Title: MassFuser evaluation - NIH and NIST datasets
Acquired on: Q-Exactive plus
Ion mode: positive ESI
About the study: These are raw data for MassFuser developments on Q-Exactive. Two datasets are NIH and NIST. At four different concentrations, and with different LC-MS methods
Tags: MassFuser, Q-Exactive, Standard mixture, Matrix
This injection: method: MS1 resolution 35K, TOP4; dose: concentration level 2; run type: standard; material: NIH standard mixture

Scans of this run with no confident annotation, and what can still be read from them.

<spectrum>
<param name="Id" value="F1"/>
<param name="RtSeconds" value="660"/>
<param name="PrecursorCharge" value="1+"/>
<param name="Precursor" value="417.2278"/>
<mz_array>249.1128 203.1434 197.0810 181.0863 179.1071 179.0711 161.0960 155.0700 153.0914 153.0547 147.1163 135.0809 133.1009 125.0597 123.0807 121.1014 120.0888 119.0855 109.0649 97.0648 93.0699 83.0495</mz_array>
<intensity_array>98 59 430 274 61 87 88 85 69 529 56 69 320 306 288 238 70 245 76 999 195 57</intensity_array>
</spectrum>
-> Likely formula C24H32O6 ([M+H]+, ion C24H33O6+).
Chance of each structure: Verrucosidin, COc1c(C)c(C2(C)OC2C(C)=CC(C)=CC2(C)OC(C)C3(C)OC23)oc(=O)c1C as [M+H]+ (0.14) | Penicyrone B, COc1c(C)c(C(C)(O)C=C(C)C(O)C(C)=CC2(C)OC(C)C3(C)OC23)oc(=O)c1C as [M+H-H2O]+ (0.12) | COc1c(C)c(C(C)=CC2(C)OC2C(C)=CC2(C)OC(C)C3(C)OC23)oc(=O)c1C as [M+H]+ (in silico) (0.04) | Verrucosidinol, COc1c(C)c(C(C)(O)C(O)C(C)=CC(C)=CC2(C)OC(C)C3(C)OC23)oc(=O)c1C as [M+H-H2O]+ (0.03) | none of these (0.67)

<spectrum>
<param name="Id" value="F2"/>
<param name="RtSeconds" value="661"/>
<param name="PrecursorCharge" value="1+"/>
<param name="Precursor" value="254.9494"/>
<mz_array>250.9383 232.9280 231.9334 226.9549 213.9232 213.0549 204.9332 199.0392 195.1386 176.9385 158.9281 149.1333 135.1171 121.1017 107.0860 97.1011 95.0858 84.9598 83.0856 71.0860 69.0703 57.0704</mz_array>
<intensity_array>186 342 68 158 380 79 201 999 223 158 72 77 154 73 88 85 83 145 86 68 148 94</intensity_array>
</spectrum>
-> Reads as inorganic or metal-containing ion. A better scan would help confirm this.

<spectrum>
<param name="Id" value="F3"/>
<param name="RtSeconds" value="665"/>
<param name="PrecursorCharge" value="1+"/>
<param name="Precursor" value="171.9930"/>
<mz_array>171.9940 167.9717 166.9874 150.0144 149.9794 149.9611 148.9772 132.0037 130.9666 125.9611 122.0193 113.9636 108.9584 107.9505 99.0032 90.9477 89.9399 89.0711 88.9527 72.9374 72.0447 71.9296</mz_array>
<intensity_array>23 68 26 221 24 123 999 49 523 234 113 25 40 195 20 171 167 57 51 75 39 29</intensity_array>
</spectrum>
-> Reads as inorganic or metal-containing ion.

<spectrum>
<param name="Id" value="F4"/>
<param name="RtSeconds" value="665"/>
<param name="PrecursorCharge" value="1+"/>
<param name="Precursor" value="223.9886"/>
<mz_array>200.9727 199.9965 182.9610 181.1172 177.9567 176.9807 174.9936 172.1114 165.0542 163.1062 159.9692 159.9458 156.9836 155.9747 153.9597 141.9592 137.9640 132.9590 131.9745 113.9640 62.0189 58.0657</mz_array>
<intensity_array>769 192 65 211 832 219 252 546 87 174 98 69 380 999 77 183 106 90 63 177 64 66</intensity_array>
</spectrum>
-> Reads as inorganic or metal-containing ion.

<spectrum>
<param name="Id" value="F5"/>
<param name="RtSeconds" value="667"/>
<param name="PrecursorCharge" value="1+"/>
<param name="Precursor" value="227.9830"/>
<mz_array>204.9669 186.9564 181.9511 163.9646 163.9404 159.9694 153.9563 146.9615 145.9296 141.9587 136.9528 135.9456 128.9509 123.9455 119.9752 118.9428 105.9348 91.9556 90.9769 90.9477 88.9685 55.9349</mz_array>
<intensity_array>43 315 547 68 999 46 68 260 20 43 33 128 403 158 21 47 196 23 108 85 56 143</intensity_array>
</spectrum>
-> Reads as inorganic or metal-containing ion.

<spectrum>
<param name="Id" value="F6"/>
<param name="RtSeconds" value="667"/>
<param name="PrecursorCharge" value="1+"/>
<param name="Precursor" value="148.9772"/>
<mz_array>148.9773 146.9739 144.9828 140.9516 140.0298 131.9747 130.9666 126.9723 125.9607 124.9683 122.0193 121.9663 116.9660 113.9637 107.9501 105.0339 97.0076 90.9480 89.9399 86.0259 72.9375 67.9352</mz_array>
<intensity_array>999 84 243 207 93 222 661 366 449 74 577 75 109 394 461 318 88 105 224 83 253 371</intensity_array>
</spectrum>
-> Reads as inorganic or metal-containing ion.

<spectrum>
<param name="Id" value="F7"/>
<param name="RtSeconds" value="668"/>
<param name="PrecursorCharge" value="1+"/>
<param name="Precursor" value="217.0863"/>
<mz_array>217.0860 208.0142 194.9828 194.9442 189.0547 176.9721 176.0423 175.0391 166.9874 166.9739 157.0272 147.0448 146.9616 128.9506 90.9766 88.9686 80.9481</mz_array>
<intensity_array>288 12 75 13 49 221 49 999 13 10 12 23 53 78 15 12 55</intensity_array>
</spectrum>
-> Neutral losses: C3H6 to 175.0391. Main product ions: 189.0547 C11H9O3+, 175.0391 C10H7O3+. Tentative composition C13H13O3+.

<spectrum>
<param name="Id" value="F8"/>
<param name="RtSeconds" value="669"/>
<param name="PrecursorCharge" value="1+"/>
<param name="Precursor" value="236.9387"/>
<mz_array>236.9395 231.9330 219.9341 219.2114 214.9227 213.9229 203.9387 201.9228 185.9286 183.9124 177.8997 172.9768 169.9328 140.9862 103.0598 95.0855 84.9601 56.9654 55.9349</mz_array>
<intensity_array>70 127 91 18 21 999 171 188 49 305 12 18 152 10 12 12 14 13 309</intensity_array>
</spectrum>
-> Reads as inorganic or metal-containing ion.
